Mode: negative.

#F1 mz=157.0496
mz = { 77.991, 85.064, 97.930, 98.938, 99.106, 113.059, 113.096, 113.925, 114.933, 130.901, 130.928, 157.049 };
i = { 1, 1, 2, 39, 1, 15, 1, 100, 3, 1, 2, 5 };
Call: Likely inorganic or metal-containing ion. (p = 0.80) The spectrum may be mixed. Elutes at 13.4 min. Energy setting: 21.5.

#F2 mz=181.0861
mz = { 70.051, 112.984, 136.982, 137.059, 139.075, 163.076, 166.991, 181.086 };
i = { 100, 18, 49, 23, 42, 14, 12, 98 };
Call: Mass differences fit H2O to 163.076, C2H2O to 139.075. Elutes at 13.4 min. Energy setting: 21.5.

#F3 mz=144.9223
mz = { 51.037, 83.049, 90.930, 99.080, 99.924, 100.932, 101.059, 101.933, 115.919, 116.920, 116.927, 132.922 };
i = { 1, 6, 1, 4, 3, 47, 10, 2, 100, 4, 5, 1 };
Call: Likely inorganic or metal-containing ion. (p = 0.80). Elutes at 13.5 min. Energy setting: 21.5.

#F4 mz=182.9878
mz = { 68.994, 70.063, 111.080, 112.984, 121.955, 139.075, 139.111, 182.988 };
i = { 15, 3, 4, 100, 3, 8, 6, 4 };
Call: Likely inorganic or metal-containing ion. This scan alone may not settle the call. (p = 0.78). Elutes at 13.5 min. Energy setting: 21.5.

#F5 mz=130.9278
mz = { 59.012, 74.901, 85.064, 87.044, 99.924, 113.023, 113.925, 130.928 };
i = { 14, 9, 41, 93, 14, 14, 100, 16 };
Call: Likely inorganic or metal-containing ion. (p = 0.80) The spectrum may be mixed. Elutes at 13.4 min. Energy setting: 21.5.

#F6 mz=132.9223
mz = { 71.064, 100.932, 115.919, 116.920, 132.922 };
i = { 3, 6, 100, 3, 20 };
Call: Likely inorganic or metal-containing ion. This scan alone may not settle the call. (p = 0.78). Elutes at 13.4 min. Energy setting: 21.5.

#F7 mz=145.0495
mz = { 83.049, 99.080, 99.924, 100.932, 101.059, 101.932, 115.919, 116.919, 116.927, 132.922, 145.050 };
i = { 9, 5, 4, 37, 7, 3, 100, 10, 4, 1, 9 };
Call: Likely inorganic or metal-containing ion. (p = 0.80) The spectrum may be mixed. Elutes at 13.5 min. Energy setting: 21.5.

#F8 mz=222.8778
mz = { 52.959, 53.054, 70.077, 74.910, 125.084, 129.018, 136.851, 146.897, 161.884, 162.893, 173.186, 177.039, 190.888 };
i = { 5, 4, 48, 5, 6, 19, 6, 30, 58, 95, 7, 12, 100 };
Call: Likely inorganic or metal-containing ion. (p = 0.80). Elutes at 13.4 min. Energy setting: 21.5.

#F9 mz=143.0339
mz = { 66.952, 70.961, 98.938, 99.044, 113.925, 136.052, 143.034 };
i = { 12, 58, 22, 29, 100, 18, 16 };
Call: Likely inorganic or metal-containing ion. This scan alone may not settle the call. (p = 0.78) The spectrum may be mixed. Elutes at 13.4 min. Energy setting: 21.5.

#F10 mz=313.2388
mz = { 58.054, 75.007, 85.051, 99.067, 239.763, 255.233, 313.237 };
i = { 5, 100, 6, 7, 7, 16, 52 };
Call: Ion C18H33O4-, likely [M-H]- of C18H34O4; structure open. Some main peaks are unassigned, so the spectrum may be mixed. Elutes at 13.4 min. Energy setting: 21.5.

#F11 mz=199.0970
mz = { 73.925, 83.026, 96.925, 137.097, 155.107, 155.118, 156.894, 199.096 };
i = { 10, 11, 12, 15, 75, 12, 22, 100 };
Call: Mass differences fit CO2 to 155.107. Elutes at 13.4 min. Energy setting: 21.5.

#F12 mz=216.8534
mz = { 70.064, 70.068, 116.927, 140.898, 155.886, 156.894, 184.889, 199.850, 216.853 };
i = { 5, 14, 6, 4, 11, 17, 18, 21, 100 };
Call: Likely inorganic or metal-containing ion. (p = 0.80). Elutes at 13.5 min. Energy setting: 21.5.

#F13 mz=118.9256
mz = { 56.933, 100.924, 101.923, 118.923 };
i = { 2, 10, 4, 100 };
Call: Likely inorganic or metal-containing ion. This scan alone may not settle the call. (p = 0.78) The spectrum may be mixed. Elutes at 13.5 min. Energy setting: 21.5.

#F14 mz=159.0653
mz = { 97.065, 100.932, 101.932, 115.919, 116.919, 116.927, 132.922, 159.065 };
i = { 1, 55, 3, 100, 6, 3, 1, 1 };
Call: Likely inorganic or metal-containing ion. (p = 0.80) The spectrum may be mixed. Elutes at 13.5 min. Energy setting: 21.5.

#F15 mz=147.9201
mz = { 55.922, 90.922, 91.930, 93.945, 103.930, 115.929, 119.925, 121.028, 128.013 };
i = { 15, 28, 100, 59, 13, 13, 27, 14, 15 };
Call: Likely inorganic or metal-containing ion. (p = 0.80). Elutes at 13.5 min. Energy setting: 21.5.

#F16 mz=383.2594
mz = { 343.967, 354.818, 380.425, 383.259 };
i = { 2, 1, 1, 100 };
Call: Best ion formula, uncertain: C25H35O3-. This scan alone may not settle the call. Elutes at 13.5 min. Energy setting: 21.5.

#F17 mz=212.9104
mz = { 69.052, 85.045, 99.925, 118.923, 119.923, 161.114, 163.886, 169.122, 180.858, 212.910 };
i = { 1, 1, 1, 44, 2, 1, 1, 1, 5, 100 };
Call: Likely inorganic or metal-containing ion. This scan alone may not settle the call. (p = 0.78). Elutes at 13.5 min. Energy setting: 21.5.

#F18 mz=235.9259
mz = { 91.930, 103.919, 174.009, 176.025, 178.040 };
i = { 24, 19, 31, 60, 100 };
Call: Likely inorganic or metal-containing ion. This scan alone may not settle the call. (p = 0.78). Elutes at 13.5 min. Energy setting: 21.5.

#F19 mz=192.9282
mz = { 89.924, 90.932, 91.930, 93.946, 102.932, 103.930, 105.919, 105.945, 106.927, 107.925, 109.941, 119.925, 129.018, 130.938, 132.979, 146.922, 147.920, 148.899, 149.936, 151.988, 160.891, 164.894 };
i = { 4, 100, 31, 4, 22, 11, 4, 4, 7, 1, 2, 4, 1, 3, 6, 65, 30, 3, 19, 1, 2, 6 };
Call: Likely inorganic or metal-containing ion. (p = 0.80). Elutes at 13.4 min. Energy setting: 21.5.

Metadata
Organism or sample type: Solanum lycopersicum
Mass spectrometer: Thermo Q Exactive Plus Orbitrap
Study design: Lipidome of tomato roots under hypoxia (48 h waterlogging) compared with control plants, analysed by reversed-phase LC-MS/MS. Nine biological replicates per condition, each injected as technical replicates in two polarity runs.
Method: C30 reversed phase, negative mode
Treatment: control (no waterlogging)
Material: roots
Extract: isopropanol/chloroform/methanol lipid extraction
Strain: Moneymaker
Study: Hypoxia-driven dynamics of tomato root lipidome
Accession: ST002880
